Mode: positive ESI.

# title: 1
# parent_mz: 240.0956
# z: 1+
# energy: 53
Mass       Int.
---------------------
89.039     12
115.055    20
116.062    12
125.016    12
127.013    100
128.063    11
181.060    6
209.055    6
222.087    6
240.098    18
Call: Composition C13H17ClNO+; not identified further. The selected precursor is its M+2 isotope peak. Observed at 591 s.

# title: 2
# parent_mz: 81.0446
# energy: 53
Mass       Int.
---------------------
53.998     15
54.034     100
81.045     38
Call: Ion C4H5N2+, likely [M+H]+ of C4H4N2; structure open. (p = 0.88). Observed at 594 s.
Candidates for C4H4N2 [M+H]+, with the chance of each: Pyrimidine, c1cncnc1 (0.29); Pyridazine, c1ccnnc1 (0.07); Pyrazine, c1cnccn1 (0.07); other (0.57)
Fragment ions: 54.034 = C3H4N+; 81.045 = precursor

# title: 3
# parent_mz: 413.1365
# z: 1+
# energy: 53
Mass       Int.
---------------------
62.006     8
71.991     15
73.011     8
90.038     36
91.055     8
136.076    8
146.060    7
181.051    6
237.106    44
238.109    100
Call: Ion formula probably C18H25N2O7S+. This scan alone may not settle the call. Observed at 594 s.

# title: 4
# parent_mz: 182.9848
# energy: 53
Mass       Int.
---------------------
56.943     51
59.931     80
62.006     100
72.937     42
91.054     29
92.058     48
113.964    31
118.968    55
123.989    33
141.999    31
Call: Reads as inorganic or metal-containing ion. This scan alone may not settle the call. (p = 0.78). Observed at 594 s.

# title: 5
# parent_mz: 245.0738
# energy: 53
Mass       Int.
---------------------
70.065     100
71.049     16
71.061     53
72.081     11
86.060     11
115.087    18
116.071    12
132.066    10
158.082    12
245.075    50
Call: Candidate ion formulas, none certain: C13H13N2OS+ (68% of fragment height); C7H14N2NaO6+ (88% of fragment height). If right, neutral C13H12N2OS, [M+H]+. If C13H13N2OS+: assigned ions: 86.060 C4H8NO+, 71.061 C3H7N2+, 71.049 C4H7O+, 70.065 C4H8N+. Observed at 595 s.

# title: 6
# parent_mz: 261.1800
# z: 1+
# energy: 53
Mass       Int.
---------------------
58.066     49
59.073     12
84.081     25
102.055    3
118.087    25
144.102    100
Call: Ion formula probably C12H25N2O4+. (p = 0.52). Observed at 597 s.
Fragment ions: 58.066 = C3H8N+; 84.081 = C5H10N+; 118.087 = C5H12NO2+; 144.102 = C7H14NO2+

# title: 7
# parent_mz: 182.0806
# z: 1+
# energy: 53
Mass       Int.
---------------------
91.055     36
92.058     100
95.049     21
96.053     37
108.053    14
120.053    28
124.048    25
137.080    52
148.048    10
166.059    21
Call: Composition C9H12NO3+; not identified further. Much of the strong signal is not assigned to this ion. Observed at 601 s.

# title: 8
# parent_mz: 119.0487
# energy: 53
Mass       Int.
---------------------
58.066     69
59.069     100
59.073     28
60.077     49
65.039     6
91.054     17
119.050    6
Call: Composition C8H7O+; not identified further. Possibly formed in the source. The spectrum may be mixed. Observed at 601 s.

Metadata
Source: Rattus norvegicus
Mass spectrometer: Thermo Q Exactive Orbitrap
Material: serum
Time: 3 weeks treatment
Health: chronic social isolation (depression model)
Treatment: vehicle (saline)
Sample: group: Chronic social isolation; chromatography: HILIC; SeQuant ZIC-HILIC (150 x 2.1mm,5um)
Study: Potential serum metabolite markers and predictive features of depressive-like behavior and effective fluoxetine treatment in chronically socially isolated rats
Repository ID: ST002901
